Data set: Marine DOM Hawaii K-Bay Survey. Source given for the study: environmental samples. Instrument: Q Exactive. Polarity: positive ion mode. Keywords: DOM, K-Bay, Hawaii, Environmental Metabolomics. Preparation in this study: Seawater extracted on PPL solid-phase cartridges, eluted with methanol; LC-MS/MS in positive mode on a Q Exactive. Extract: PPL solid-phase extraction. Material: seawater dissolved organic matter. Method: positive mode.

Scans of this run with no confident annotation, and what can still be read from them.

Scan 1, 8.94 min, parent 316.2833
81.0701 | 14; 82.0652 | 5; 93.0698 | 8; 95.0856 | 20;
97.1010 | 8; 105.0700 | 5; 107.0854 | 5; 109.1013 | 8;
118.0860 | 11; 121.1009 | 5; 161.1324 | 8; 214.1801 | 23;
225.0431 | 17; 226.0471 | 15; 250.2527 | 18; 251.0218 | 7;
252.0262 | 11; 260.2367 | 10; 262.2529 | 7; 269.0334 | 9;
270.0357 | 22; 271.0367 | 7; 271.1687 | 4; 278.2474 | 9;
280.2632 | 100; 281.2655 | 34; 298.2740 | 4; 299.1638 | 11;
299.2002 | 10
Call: Low-mass fragments fit 118.0860 C5H12NO2+, 109.1013 C8H13+, 97.1010 C7H13+, 95.0856 C7H11+, 93.0698 C7H9+, 81.0701 C6H9+.

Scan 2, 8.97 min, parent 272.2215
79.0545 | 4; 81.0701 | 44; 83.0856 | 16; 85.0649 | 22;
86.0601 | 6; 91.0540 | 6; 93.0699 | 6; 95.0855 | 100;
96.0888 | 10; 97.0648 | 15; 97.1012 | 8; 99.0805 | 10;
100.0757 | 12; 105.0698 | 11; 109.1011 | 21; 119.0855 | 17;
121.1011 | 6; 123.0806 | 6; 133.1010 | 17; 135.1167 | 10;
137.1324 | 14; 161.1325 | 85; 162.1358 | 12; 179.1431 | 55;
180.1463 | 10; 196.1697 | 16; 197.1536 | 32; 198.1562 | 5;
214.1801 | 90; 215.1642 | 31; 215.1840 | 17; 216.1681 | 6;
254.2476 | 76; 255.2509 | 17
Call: Low-mass fragments fit 137.1324 C10H17+, 109.1011 C8H13+, 100.0757 C5H10NO+, 99.0805 C6H11O+, 97.1012 C7H13+, 97.0648 C6H9O+, 95.0855 C7H11+, 86.0601 C4H8NO+, 85.0649 C5H9O+, 83.0856 C6H11+, 81.0701 C6H9+.

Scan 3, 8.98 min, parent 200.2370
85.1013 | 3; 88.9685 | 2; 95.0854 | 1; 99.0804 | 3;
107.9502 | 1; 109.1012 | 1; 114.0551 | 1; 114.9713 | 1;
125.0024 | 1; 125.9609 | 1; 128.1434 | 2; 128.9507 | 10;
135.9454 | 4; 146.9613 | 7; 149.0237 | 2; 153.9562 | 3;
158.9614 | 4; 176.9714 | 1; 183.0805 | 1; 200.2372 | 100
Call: Low-mass fragments fit 128.1434 C8H18N+, 85.1013 C6H13+.

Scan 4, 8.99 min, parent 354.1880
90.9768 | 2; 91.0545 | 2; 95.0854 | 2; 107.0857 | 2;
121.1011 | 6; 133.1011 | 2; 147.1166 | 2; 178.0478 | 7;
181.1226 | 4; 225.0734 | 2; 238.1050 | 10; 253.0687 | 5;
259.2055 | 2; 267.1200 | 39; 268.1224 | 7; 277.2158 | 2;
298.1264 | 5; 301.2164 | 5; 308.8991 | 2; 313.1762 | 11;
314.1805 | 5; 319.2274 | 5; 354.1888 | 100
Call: Low-mass fragments fit 121.1011 C9H13+, 107.0857 C8H11+, 95.0854 C7H11+.

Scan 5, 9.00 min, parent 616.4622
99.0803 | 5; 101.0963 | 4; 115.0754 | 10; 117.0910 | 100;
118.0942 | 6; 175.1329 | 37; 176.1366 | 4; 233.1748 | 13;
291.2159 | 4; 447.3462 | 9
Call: Low-mass fragments fit 117.0910 C6H13O2+, 115.0754 C6H11O2+.

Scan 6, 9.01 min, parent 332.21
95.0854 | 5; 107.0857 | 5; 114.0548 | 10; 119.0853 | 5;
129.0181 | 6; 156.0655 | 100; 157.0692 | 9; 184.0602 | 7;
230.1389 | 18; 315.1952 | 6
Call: Low-mass fragments fit 119.0853 C9H11+, 114.0548 C5H8NO2+, 95.0854 C7H11+.

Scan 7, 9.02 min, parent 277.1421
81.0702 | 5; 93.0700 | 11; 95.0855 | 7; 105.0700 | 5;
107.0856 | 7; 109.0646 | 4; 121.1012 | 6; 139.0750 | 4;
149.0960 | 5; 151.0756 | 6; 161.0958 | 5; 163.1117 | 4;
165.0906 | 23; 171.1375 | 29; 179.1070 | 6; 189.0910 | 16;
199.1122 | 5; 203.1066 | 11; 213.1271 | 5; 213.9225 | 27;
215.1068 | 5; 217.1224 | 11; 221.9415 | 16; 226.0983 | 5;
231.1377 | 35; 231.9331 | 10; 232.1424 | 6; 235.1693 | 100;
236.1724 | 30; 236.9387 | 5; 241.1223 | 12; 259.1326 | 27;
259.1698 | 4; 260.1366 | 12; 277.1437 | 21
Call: Low-mass fragments fit 121.1012 C9H13+, 107.0856 C8H11+, 95.0855 C7H11+, 93.0700 C7H9+, 81.0702 C6H9+.

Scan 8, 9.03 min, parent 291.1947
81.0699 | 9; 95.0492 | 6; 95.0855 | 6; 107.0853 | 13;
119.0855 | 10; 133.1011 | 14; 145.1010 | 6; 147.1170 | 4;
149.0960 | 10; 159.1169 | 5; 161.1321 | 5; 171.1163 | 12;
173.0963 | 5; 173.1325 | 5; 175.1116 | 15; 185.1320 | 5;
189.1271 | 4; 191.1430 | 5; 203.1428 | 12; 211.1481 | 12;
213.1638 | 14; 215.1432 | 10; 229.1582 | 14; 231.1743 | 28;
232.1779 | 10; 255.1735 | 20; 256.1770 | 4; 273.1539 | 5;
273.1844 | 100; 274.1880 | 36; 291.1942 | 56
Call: Low-mass fragments fit 173.1325 C13H17+, 171.1163 C13H15+, 145.1010 C11H13+, 133.1011 C10H13+, 119.0855 C9H11+, 107.0853 C8H11+, 95.0855 C7H11+, 95.0492 C6H7O+, 81.0699 C6H9+.

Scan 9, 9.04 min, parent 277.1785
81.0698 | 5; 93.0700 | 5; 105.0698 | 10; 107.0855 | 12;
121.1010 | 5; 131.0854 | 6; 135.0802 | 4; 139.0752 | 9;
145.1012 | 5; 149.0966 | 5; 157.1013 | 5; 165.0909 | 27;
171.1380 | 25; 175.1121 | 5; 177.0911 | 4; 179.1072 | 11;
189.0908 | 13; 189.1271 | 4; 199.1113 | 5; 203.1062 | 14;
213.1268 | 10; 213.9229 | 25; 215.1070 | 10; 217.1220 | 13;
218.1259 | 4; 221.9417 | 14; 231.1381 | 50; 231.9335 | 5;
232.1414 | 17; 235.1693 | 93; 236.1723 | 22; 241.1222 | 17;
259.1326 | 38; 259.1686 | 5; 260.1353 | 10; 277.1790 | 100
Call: Low-mass fragments fit 171.1380 C10H19O2+, 157.1013 C12H13+, 145.1012 C11H13+, 131.0854 C10H11+, 121.1010 C9H13+, 107.0855 C8H11+, 105.0698 C8H9+, 93.0700 C7H9+, 81.0698 C6H9+.

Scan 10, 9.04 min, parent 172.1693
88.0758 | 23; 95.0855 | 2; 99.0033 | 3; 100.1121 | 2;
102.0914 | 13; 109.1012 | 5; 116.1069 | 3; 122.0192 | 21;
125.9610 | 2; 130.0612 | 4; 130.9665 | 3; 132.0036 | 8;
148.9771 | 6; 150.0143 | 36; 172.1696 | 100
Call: Low-mass fragments fit 102.0914 C5H12NO+, 88.0758 C4H10NO+.

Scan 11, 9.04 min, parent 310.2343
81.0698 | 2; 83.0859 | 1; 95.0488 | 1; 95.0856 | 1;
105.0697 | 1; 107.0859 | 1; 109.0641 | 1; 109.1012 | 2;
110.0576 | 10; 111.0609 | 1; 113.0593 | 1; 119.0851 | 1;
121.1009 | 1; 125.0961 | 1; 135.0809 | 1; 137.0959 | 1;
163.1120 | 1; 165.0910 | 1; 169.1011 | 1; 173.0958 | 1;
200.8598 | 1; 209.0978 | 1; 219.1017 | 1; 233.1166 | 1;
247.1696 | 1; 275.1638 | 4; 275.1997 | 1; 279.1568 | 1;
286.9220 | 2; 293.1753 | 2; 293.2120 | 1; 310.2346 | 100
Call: Low-mass fragments fit 109.1012 C8H13+, 107.0859 C8H11+, 105.0697 C8H9+, 95.0856 C7H11+, 83.0859 C6H11+, 81.0698 C6H9+.

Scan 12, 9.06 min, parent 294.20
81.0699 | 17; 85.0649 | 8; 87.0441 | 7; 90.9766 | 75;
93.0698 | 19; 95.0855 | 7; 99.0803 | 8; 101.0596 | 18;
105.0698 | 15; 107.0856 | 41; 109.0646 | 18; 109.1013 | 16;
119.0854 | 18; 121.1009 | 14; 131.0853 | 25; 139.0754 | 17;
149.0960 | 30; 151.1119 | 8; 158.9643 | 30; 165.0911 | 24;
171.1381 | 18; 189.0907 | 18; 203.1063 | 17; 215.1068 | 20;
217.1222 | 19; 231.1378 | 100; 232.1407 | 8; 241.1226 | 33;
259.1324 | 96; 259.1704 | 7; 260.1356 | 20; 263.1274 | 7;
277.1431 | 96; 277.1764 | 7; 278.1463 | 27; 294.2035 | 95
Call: Low-mass fragments fit 131.0853 C10H11+, 121.1009 C9H13+, 119.0854 C9H11+, 109.1013 C8H13+, 107.0856 C8H11+, 105.0698 C8H9+, 95.0855 C7H11+, 93.0698 C7H9+, 87.0441 C4H7O2+, 85.0649 C5H9O+, 81.0699 C6H9+.

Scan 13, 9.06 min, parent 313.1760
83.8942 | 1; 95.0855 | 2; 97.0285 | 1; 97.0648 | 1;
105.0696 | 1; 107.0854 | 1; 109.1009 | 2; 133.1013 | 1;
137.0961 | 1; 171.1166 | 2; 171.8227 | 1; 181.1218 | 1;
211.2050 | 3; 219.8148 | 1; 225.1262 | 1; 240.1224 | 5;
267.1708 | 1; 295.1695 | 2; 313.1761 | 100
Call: Low-mass fragments fit 171.1166 C13H15+, 137.0961 C9H13O+, 133.1013 C10H13+, 109.1009 C8H13+, 107.0854 C8H11+, 105.0696 C8H9+, 97.0648 C6H9O+, 97.0285 C5H5O2+, 95.0855 C7H11+.

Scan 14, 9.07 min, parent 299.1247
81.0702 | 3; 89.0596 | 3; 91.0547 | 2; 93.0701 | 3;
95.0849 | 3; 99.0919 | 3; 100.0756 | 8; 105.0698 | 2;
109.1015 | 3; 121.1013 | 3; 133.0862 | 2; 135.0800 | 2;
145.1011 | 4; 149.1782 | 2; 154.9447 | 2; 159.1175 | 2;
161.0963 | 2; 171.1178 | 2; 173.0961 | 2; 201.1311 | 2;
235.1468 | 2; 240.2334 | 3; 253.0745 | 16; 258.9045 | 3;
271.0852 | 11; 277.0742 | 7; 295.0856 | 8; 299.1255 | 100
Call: Low-mass fragments fit 171.1178 C13H15+, 159.1175 C12H15+, 145.1011 C11H13+, 133.0862 C6H13O3+, 121.1013 C9H13+, 109.1015 C8H13+, 105.0698 C8H9+, 100.0756 C5H10NO+, 99.0919 C5H11N2+, 95.0849 C7H11+, 93.0701 C7H9+, 91.0547 C7H7+, 89.0596 C4H9O2+, 81.0702 C6H9+.

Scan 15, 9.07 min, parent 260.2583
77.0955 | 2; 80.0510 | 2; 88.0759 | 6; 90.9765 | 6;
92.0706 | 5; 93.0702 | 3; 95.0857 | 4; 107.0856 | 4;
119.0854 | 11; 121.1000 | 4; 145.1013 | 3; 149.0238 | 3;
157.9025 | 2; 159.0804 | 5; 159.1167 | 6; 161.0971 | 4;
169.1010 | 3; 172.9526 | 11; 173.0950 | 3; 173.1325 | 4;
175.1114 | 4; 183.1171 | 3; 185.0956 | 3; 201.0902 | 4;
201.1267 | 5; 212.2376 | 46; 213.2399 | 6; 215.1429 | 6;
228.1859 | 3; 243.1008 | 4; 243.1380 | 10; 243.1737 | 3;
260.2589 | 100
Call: Low-mass fragments fit 92.0706 C3H10NO2+, 88.0759 C4H10NO+.

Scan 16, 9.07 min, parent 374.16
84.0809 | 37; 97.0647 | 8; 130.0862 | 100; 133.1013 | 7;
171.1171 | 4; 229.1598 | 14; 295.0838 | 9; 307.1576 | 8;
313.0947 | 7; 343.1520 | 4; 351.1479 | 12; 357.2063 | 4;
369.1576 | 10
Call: Low-mass fragments fit 133.1013 C10H13+, 130.0862 C6H12NO2+, 84.0809 C5H10N+.
